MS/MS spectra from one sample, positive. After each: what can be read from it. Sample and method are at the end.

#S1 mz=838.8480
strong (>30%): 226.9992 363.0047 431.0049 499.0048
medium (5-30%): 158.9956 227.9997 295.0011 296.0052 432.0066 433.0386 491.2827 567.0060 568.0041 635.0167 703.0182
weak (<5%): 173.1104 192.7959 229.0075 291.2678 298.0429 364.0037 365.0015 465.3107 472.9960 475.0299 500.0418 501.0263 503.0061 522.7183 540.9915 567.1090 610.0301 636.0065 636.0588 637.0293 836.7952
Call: Probably not a sample metabolite as such: salt cluster ion, C12H12O24Na13+. A better scan would help confirm this. (p = 0.63). tR 13.0 min.

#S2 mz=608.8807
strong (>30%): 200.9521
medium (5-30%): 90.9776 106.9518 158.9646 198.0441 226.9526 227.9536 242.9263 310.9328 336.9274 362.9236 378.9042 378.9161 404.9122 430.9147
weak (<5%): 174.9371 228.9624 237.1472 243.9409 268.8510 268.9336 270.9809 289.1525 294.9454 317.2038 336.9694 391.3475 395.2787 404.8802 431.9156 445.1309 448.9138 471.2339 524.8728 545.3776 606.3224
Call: Likely inorganic or metal-containing ion. A better scan would help confirm this. (p = 0.77). tR 13.2 min.

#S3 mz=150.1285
strong (>30%): 134.0957 [C9H12N+ (CH4 lost)] 135.1026
medium (5-30%): 120.0790 [C8H10N+ (C2H6 lost)] 136.1055 150.1264 [precursor]
weak (<5%): 57.0040 93.0653 97.9941 101.9519 102.0504 107.0791 110.9731 115.0520 116.9276 117.0697 118.0658 121.0831 122.0200 122.0978 123.0113 124.1041 131.0952 132.0815 133.9061 134.9360 135.0208 135.8639 136.9494 143.8490 148.1118
Call: Best ion formula, uncertain: C10H16N+. A better scan would help confirm this. (p = 0.90). tR 13.8 min.

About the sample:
Source given for the study: Scleractinia
Instrument: maXis
Study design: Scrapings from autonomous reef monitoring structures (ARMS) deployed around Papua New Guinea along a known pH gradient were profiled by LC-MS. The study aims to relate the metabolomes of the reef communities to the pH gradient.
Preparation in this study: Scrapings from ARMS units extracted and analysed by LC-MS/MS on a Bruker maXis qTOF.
This injection: method: maXis qTOF LC-MS; setting: coral reef with pH gradient, Papua New Guinea; material: ARMS unit scrapings
Data set: Papua New Guinea pH gradient ARMS
Keywords: marine, coral, ARMS
